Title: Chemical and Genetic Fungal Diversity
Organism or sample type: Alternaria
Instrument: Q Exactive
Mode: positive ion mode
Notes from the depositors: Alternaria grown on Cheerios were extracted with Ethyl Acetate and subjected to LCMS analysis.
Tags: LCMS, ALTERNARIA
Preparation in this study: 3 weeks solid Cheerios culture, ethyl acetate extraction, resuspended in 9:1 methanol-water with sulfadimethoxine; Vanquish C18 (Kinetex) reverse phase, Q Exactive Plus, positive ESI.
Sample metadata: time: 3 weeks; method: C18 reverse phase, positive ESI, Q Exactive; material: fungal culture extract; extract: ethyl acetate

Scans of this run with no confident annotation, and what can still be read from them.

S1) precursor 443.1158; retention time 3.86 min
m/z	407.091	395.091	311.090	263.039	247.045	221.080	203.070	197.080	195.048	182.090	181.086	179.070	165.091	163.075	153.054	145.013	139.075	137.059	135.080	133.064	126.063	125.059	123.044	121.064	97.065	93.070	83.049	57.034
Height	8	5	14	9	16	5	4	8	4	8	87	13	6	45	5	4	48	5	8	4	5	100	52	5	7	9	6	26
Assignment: Low-mass fragments fit 165.091 C10H13O2+, 135.080 C9H11O+, 125.059 C7H9O2+, 123.044 C7H7O2+, 121.064 C8H9O+, 97.065 C6H9O+, 93.070 C7H9+, 83.049 C5H7O+, 57.034 C3H5O+. Ranked ion formulas (unconfirmed): C19H23O12+ (score 0.36, explains 91%); C13H24N4O11P+ (score 0.16, explains 94%).

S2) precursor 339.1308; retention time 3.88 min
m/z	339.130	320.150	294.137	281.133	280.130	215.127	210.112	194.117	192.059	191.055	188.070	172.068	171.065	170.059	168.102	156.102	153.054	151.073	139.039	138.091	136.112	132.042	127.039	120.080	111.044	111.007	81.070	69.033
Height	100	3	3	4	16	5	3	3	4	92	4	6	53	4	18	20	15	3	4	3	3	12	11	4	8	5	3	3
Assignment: Tentative composition C17H20N2NaO4+. Another ion of the same compound would help confirm this. Confidence 0.80.
Assigned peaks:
  111.007 C5H3O3+
  111.044 C6H7O2+
  120.080 C8H10N+
  127.039 C6H7O3+
  132.042 C6H7NNaO+
  153.054 C8H9O3+ (loss of C9H11N2NaO)
  156.102 C8H14NO2+ (loss of C9H6NNaO2)
  168.102 C9H14NO2+ (loss of C8H6NNaO2)
  171.065 C8H11O4+ (loss of C9H9N2Na)
  191.055 C8H10NNaO3+•
  280.130 C16H19NNaO2+ (loss of CHNO2)
  339.130 precursor

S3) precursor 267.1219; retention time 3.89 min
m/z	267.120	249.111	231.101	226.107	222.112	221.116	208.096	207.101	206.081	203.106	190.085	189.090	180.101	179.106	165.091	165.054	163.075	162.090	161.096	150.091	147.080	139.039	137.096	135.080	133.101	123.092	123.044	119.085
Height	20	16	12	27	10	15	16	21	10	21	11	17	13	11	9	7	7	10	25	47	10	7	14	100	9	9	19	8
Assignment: Likely formula C14H18O5 ([M+H]+, ion C14H19O5+). Confidence 0.81.
Assigned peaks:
  119.085 C9H11+ (loss of C5H8O5)
  123.044 C7H7O2+ (loss of C7H12O3)
  133.101 C10H13+ (loss of C4H6O5)
  135.080 C9H11O+ (loss of C5H8O4)
  137.096 C9H13O+ (loss of C5H6O4)
  139.039 C7H7O3+ (loss of C7H12O2)
  147.080 C10H11O+ (loss of C4H8O4)
  161.096 C11H13O+ (loss of C3H6O4)
  163.075 C10H11O2+ (loss of C4H8O3)
  165.054 C9H9O3+ (loss of C5H10O2)
  165.091 C10H13O2+ (loss of C4H6O3)
  179.106 C11H15O2+ (loss of C3H4O3)
  189.090 C12H13O2+ (loss of C2H6O3)
  203.106 C13H15O2+ (loss of CH2O2 + H2O)
  207.101 C12H15O3+ (loss of C2H4O2)
  221.116 C13H17O3+ (loss of CH2O2)
  231.101 C14H15O3+ (loss of 2 H2O)
  249.111 C14H17O4+ (loss of H2O)
  267.120 precursor

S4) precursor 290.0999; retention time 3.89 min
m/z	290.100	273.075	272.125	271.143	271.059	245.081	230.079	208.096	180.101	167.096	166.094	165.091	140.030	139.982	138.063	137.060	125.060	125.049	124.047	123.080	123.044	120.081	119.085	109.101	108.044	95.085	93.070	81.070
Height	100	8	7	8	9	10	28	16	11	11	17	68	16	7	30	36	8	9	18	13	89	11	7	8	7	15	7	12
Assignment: Tentative composition C13H17NNaO5+. This scan alone may not settle the call. Confidence 0.82.
Assigned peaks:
  81.070 C6H9+
  93.070 C7H9+ (loss of C6H8NNaO5)
  95.085 C7H11+ (loss of C6H6NNaO5)
  108.044 C6H6NO+ (loss of C7H11NaO4)
  109.101 C8H13+ (loss of C5H4NNaO5)
  119.085 C9H11+ (loss of C4H6NNaO5)
  120.081 C8H10N+ (loss of C5H7NaO5)
  123.044 C7H7O2+ (loss of C6H10NNaO3)
  123.080 C8H11O+ (loss of C5H6NNaO4)
  125.060 C7H9O2+ (loss of C6H8NNaO3)
  137.060 C8H9O2+ (loss of C5H8NNaO3)
  165.091 C10H13O2+ (loss of C3H4NNaO3)
  180.101 C10H14NO2+ (loss of C3H3NaO3)
  208.096 C11H14NO3+ (loss of C2H3NaO2)
  230.079 C11H13NNaO3+ (loss of C2H4O2)
  290.100 precursor

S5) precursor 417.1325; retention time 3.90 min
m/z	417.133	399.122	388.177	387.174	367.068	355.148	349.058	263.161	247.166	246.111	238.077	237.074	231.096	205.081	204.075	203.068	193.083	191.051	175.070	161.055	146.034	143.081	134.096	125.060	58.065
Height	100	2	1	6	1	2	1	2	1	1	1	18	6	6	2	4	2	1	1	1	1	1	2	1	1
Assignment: Tentative composition C20H26NaO6S+. Another ion of the same compound would help confirm this. Confidence 0.66.
Assigned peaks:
  191.051 C9H12NaOS+
  193.083 C9H14NaO3+
  203.068 C10H12NaO3+
  237.074 C10H14NaO5+ (loss of C10H12OS)
  399.122 C20H24NaO5S+ (loss of H2O)
  417.133 precursor

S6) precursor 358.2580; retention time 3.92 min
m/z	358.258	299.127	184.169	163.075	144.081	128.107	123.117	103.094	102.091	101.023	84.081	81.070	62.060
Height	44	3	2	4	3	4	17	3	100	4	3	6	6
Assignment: Tentative composition C19H36NO5+. Confidence 0.61.
Assigned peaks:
  62.060 C2H8NO+
  81.070 C6H9+
  101.023 C4H5O3+
  102.091 C5H12NO+
  123.117 C9H15+
  358.258 precursor
Candidates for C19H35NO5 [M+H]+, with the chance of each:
  CCCCOC(=O)CCC(=O)OC1CC(C)(C)N(CCO)C(C)(C)C1 (in silico) (0.12)
  none of these (0.88)

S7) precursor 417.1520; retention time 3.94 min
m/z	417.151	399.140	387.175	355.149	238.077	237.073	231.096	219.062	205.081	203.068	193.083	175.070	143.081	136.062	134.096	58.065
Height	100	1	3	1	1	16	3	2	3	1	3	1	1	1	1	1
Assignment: Tentative composition C20H26NaO8+. This scan alone may not settle the call. Confidence 0.75.
Assigned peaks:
  193.083 C9H14NaO3+
  203.068 C10H12NaO3+
  219.062 C10H12NaO4+ (loss of C10H14O4)
  237.073 C10H14NaO5+ (loss of C10H12O3)
  399.140 C20H24NaO7+ (loss of H2O)
  417.151 precursor

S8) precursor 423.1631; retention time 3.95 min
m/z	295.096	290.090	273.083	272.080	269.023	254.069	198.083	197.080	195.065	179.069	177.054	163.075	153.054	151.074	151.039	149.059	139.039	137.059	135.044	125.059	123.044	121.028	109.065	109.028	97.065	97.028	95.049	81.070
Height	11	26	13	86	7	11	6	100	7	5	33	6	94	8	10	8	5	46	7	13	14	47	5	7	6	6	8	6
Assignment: Likely formula C21H26O9 ([M+H]+, ion C21H27O9+). Confidence 0.81.
Assigned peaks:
  81.070 C6H9+
  95.049 C6H7O+
  97.028 C5H5O2+
  97.065 C6H9O+
  109.028 C6H5O2+
  109.065 C7H9O+
  121.028 C7H5O2+
  123.044 C7H7O2+
  125.059 C7H9O2+
  135.044 C8H7O2+
  137.059 C8H9O2+
  139.039 C7H7O3+
  149.059 C9H9O2+
  151.039 C8H7O3+
  151.074 C9H11O2+
  153.054 C8H9O3+
  163.075 C10H11O2+
  177.054 C10H9O3+
  179.069 C10H11O3+
  195.065 C10H11O4+
  197.080 C10H13O4+
  295.096 C18H15O4+ (loss of C3H12O5)

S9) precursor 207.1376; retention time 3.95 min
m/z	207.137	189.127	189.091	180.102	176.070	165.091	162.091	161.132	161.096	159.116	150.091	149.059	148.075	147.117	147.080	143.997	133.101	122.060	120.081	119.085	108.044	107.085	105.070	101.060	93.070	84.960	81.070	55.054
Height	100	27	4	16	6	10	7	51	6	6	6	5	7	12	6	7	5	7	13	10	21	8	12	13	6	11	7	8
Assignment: Neutral losses: H2O to 189.127, C3H6 to 165.091, CH2O2 to 161.132, C2H4O2 to 147.117. Low-mass fragments fit 161.132 C12H17+, 159.116 C12H15+, 150.091 C9H12NO+, 147.117 C11H15+, 133.101 C10H13+, 119.085 C9H11+, 107.085 C8H11+, 105.070 C8H9+, 101.060 C5H9O2+, 93.070 C7H9+, 81.070 C6H9+, 55.054 C4H7+.

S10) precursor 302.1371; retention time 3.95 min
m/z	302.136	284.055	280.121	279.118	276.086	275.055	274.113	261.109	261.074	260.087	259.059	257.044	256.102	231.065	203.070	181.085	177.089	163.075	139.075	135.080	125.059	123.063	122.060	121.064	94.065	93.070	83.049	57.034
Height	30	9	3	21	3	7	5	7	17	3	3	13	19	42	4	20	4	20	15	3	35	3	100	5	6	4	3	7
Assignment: Low-mass fragments fit 125.059 C7H9O2+, 122.060 C7H8NO+, 121.064 C8H9O+, 94.065 C6H8N+, 57.034 C3H5O+. Ranked ion formulas (unconfirmed): C17H20NO4+ (score 0.12, explains 62%).

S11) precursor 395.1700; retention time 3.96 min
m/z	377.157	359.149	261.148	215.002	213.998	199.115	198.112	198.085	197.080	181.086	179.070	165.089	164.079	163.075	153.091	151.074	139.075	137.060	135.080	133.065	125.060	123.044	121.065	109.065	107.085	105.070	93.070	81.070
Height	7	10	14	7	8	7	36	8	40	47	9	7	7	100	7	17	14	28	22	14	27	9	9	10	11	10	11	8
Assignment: Tentative composition C20H27O8+. This scan alone may not settle the call. Confidence 0.64.
Assigned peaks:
  81.070 C6H9+
  93.070 C7H9+
  105.070 C8H9+
  107.085 C8H11+
  109.065 C7H9O+
  121.065 C8H9O+
  123.044 C7H7O2+
  125.060 C7H9O2+
  133.065 C9H9O+
  135.080 C9H11O+
  137.060 C8H9O2+
  139.075 C8H11O2+
  151.074 C9H11O2+
  153.091 C9H13O2+
  163.075 C10H11O2+
  179.070 C10H11O3+
  181.086 C10H13O3+
  197.080 C10H13O4+ (loss of C10H14O4)
  261.148 C16H21O3+ (loss of C4H6O5)
  359.149 C20H23O6+ (loss of 2 H2O)

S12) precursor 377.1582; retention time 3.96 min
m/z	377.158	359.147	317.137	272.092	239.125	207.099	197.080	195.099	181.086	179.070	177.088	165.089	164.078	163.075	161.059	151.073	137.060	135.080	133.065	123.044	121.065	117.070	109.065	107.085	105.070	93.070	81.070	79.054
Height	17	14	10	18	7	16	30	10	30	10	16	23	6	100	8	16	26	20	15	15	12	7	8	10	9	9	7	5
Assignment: Likely formula C20H24O7 ([M+H]+, ion C20H25O7+). Confidence 0.85.
Assigned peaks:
  79.054 C6H7+
  81.070 C6H9+
  93.070 C7H9+
  105.070 C8H9+
  107.085 C8H11+
  109.065 C7H9O+
  117.070 C9H9+
  121.065 C8H9O+
  123.044 C7H7O2+
  133.065 C9H9O+
  135.080 C9H11O+
  137.060 C8H9O2+
  161.059 C10H9O2+
  163.075 C10H11O2+
  179.070 C10H11O3+ (loss of C10H14O4)
  181.086 C10H13O3+ (loss of C10H12O4)
  197.080 C10H13O4+ (loss of C10H12O3)
  317.137 C18H21O5+ (loss of C2H4O2)
  359.147 C20H23O6+ (loss of H2O)
  377.158 precursor

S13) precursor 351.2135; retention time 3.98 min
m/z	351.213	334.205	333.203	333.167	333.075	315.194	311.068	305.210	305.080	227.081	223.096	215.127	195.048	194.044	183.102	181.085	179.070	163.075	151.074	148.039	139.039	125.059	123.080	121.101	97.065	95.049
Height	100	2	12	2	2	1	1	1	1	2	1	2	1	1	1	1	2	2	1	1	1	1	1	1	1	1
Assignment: Tentative composition C18H32NaO5+. Confidence 0.59.
Assigned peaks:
  95.049 C6H7O+
  97.065 C6H9O+
  121.101 C9H13+
  123.080 C8H11O+
  125.059 C7H9O2+
  139.039 C7H7O3+
  151.074 C9H11O2+
  163.075 C10H11O2+ (loss of C8H21NaO3)
  179.070 C10H11O3+ (loss of C8H21NaO2)
  181.085 C10H13O3+ (loss of C8H19NaO2)
  183.102 C10H15O3+ (loss of C8H17NaO2)
  215.127 C11H19O4+ (loss of C7H13NaO)
  333.203 C18H30NaO4+ (loss of H2O)
  351.213 precursor

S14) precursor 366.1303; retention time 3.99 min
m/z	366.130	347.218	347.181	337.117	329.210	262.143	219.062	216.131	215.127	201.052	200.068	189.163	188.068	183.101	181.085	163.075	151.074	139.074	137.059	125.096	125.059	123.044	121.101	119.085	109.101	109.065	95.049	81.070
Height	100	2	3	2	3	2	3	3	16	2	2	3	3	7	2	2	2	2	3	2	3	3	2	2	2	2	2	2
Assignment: Tentative composition C19H21NNaO5+. Another ion of the same compound would help confirm this. Confidence 0.75.
Assigned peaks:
  81.070 C6H9+
  95.049 C6H7O+
  109.065 C7H9O+
  109.101 C8H13+
  119.085 C9H11+
  121.101 C9H13+
  123.044 C7H7O2+
  125.059 C7H9O2+
  125.096 C8H13O+
  137.059 C8H9O2+
  139.074 C8H11O2+
  163.075 C10H11O2+
  181.085 C10H13O3+ (loss of C9H8NNaO2)
  183.101 C10H15O3+ (loss of C9H6NNaO2)
  188.068 C9H11NNaO2+ (loss of C10H10O3)
  200.068 C10H11NNaO2+ (loss of C9H10O3)
  201.052 C10H10NaO3+ (loss of C9H11NO2)
  219.062 C10H12NaO4+ (loss of C9H9NO)
  262.143 C15H20NO3+ (loss of C4HNaO2)
  366.130 precursor

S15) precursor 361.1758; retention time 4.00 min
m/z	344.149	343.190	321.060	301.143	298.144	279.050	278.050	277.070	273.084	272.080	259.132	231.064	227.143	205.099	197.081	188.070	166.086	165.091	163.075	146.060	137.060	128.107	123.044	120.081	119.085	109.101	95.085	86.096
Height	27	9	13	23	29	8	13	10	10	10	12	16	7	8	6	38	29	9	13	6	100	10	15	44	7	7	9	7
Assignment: Tentative composition C19H25N2O5+. Confidence 0.78.
Assigned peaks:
  86.096 C5H12N+
  95.085 C7H11+
  109.101 C8H13+
  119.085 C9H11+
  120.081 C8H10N+
  123.044 C7H7O2+
  128.107 C7H14NO+
  137.060 C8H9O2+
  146.060 C9H8NO+
  163.075 C10H11O2+ (loss of C9H14N2O3)
  165.091 C10H13O2+ (loss of C9H12N2O3)
  166.086 C9H12NO2+ (loss of C10H13NO3)
  188.070 C11H10NO2+ (loss of C8H15NO3)
  197.081 C10H13O4+ (loss of C9H12N2O)
  227.143 C16H19O+ (loss of C3H6N2O4)
  231.064 C13H11O4+ (loss of C6H14N2O)
  259.132 C16H19O3+ (loss of C3H6N2O2)
  298.144 C18H20NO3+ (loss of CH5NO2)
  301.143 C18H21O4+ (loss of CH4N2O)
  344.149 C19H22NO5+ (loss of NH3)

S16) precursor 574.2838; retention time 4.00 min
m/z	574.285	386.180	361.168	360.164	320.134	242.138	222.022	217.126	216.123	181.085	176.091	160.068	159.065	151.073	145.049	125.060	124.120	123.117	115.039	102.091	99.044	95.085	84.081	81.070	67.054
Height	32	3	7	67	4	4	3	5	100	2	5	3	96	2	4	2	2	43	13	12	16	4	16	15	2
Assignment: Tentative composition C27H44NO12+. Confidence 0.78.
Assigned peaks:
  81.070 C6H9+
  84.081 C5H10N+
  99.044 C5H7O2+
  102.091 C5H12NO+
  115.039 C5H7O3+
  123.117 C9H15+
  159.065 C7H11O4+
  176.091 C7H14NO4+
  216.123 C10H18NO4+
  360.164 C16H26NO8+
  574.285 precursor

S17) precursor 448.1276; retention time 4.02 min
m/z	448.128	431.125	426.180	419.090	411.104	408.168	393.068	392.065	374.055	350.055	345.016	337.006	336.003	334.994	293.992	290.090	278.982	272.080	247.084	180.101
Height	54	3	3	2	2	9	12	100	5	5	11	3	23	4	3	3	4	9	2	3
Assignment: Reads as metal adduct ion. Confidence 0.50.

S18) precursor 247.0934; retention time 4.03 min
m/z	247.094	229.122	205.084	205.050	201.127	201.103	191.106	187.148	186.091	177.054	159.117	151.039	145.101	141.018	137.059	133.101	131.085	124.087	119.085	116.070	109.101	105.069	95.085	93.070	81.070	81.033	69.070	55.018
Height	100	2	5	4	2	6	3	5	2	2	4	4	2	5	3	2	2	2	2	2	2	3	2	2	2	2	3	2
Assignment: The ion is C12H16NaO4+. Another ion of the same compound would help confirm this. Confidence 0.98.
Assigned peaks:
  55.018 C3H3O+ (loss of C9H13NaO3)
  69.070 C5H9+ (loss of C7H7NaO4)
  81.033 C5H5O+ (loss of C7H11NaO3)
  81.070 C6H9+ (loss of C6H7NaO4)
  93.070 C7H9+ (loss of C5H7NaO4)
  95.085 C7H11+ (loss of C5H5NaO4)
  105.069 C8H9+ (loss of C4H7NaO4)
  109.101 C8H13+ (loss of C4H3NaO4)
  119.085 C9H11+ (loss of C3H5NaO4)
  131.085 C10H11+ (loss of C2H5NaO4)
  133.101 C10H13+ (loss of C2H3NaO4)
  137.059 C8H9O2+ (loss of C4H7NaO2)
  141.018 C6H5O4+ (loss of C6H11Na)
  145.101 C11H13+ (loss of CH3NaO4)
  151.039 C8H7O3+ (loss of C4H9NaO)
  177.054 C10H9O3+ (loss of C2H7NaO)
  205.084 C10H14NaO3+ (loss of C2H2O)
  247.094 precursor

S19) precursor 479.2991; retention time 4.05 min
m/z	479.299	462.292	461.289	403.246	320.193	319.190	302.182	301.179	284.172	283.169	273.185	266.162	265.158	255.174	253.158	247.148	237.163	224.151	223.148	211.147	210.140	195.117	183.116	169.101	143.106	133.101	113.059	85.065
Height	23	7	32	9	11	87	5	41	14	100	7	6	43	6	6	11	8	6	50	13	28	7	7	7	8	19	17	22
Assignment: Likely formula C27H42O7 ([M+H]+, ion C27H43O7+). Likely class: Steroids and steroid derivatives. Confidence 0.99.
Assigned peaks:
  85.065 C5H9O+
  113.059 C6H9O2+
  133.101 C10H13+
  143.106 C8H15O2+
  169.101 C13H13+
  183.116 C14H15+
  195.117 C15H15+
  210.140 C16H18+•
  211.147 C16H19+
  223.148 C17H19+
  237.163 C18H21+
  247.148 C19H19+
  253.158 C18H21O+
  255.174 C18H23O+
  273.185 C18H25O2+
  301.179 C19H25O3+ (loss of C8H18O4)
  319.190 C19H27O4+ (loss of C8H16O3)
  403.246 C24H35O5+ (loss of C3H8O2)
  461.289 C27H41O6+ (loss of H2O)
  479.299 precursor
